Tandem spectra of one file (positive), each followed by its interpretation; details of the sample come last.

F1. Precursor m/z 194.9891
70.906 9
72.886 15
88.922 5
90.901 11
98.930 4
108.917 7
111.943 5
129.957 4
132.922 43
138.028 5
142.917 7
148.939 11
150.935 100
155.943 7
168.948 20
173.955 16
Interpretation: Reads as inorganic or metal-containing ion. Confidence 0.80. RT 1 s.

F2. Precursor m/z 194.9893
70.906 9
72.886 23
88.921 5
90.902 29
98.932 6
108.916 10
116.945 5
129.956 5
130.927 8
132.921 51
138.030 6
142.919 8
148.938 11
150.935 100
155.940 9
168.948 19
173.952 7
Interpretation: Reads as inorganic or metal-containing ion. Confidence 0.80. RT 3 s.

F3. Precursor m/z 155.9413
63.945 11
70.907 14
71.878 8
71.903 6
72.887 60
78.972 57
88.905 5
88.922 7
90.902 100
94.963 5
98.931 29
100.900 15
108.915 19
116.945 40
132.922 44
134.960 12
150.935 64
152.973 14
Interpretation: Reads as inorganic or metal-containing ion. Confidence 0.80. RT 3 s.

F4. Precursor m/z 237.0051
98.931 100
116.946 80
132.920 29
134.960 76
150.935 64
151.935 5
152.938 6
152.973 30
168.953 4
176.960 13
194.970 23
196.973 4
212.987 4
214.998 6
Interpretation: Reads as inorganic or metal-containing ion. Confidence 0.80. RT 4 s.

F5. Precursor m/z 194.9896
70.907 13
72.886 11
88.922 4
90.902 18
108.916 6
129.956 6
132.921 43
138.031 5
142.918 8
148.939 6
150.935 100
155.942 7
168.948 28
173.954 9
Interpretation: Reads as inorganic or metal-containing ion. Confidence 0.80. RT 5 s.

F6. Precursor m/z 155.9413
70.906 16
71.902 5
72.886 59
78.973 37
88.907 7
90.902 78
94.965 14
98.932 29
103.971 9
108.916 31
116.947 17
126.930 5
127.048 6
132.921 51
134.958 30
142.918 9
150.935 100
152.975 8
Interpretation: Reads as inorganic or metal-containing ion. Confidence 0.80. RT 5 s.

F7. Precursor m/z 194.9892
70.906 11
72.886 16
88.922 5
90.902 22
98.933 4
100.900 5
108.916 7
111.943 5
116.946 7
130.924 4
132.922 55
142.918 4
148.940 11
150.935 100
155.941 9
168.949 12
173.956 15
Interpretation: Reads as inorganic or metal-containing ion. Confidence 0.80. RT 7 s.

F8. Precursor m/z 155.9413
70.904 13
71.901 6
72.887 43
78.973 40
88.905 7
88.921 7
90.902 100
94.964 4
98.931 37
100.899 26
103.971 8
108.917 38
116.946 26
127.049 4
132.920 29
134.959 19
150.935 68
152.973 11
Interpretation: Reads as inorganic or metal-containing ion. Confidence 0.80. RT 7 s.

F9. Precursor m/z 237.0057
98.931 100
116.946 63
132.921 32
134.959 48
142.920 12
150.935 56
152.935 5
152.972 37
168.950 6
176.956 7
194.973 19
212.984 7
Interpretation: Reads as inorganic or metal-containing ion. Confidence 0.80. RT 8 s.

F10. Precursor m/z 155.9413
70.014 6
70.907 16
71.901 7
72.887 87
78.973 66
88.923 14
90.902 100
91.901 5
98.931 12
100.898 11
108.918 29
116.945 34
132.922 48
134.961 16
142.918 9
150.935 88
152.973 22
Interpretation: Reads as inorganic or metal-containing ion. Confidence 0.80. RT 9 s.

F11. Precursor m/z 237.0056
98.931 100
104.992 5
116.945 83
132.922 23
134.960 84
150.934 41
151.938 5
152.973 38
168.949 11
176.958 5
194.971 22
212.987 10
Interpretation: Reads as inorganic or metal-containing ion. Confidence 0.80. RT 10 s.

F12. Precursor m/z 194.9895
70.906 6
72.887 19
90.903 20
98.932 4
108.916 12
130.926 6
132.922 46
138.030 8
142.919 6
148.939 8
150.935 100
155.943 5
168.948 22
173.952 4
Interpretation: Reads as inorganic or metal-containing ion. Confidence 0.80. RT 10 s.

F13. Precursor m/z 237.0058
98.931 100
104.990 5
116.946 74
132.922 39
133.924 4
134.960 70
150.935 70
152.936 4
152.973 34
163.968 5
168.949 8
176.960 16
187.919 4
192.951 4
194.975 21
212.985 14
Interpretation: Reads as inorganic or metal-containing ion. Confidence 0.80. RT 11 s.

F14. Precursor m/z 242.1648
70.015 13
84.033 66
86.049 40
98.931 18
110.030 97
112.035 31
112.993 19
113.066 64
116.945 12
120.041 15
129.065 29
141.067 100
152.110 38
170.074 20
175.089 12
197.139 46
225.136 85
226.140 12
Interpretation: Precursor loses NH3 to 225.136. RT 60 s.

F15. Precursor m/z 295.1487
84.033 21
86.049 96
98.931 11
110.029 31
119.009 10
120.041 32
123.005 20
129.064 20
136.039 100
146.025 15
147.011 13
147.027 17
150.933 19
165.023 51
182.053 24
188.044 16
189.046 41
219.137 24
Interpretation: Unknown. RT 78 s.

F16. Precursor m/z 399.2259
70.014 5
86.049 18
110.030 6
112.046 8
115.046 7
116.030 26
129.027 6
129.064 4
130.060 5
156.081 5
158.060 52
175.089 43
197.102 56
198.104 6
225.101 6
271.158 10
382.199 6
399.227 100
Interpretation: Precursor loses NH3 to 382.199. Fragments with one fitting formula: 156.081 C11H10N+. RT 79 s.

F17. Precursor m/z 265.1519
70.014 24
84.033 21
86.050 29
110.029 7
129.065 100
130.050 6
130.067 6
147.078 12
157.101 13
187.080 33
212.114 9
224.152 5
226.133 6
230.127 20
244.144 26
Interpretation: Fragments with one fitting formula: 130.050 C5H8NO3+. RT 85 s.

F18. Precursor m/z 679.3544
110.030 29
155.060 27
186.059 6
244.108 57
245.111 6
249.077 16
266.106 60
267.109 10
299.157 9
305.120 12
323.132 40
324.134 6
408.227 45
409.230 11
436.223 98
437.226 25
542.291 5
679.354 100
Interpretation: Tentative formulas, best first: C40H47N4O6+, score 0.09. RT 94 s.

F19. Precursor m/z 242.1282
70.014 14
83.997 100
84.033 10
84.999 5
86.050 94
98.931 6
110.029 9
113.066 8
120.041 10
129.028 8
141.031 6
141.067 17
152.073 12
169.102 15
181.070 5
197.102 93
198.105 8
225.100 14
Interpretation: Precursor loses NH3 to 225.100. Fragments with one fitting formula: 169.102 C13H13+. RT 96 s.

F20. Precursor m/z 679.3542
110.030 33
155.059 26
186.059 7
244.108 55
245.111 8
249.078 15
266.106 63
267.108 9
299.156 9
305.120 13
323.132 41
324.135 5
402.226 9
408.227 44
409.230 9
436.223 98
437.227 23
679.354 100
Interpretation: Tentative formulas, best first: C40H47N4O6+, score 0.10. RT 101 s.

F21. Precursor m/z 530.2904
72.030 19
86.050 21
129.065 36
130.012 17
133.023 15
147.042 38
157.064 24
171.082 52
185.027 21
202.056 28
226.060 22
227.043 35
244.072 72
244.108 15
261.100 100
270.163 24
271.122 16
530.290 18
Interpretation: No confident match or formula. RT 114 s.

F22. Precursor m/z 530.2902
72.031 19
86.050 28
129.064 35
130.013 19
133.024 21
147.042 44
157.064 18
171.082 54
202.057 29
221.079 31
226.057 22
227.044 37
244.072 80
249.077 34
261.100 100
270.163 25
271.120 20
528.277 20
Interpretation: Tentative formulas, best first: C25H44N3O7S+, score 0.11. RT 116 s.

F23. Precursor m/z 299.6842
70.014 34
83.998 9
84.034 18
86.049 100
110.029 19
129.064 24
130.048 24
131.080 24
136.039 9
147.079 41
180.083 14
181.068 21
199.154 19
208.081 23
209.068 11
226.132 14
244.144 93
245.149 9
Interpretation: Unknown. RT 118 s.

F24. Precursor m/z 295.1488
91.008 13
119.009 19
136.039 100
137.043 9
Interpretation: Tentative formulas, best first: C15H23N2O2S+, score 0.27. RT 126 s.

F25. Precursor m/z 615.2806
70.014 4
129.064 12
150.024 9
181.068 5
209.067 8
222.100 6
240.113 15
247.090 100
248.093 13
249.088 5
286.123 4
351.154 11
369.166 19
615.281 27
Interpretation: No confident match or formula. RT 133 s.

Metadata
Mass spectrometer: impact HD
Extract: methanol
Medium: DSMZ medium 535
Run type: medium control
Setting: growth temperature 30 C
Dataset: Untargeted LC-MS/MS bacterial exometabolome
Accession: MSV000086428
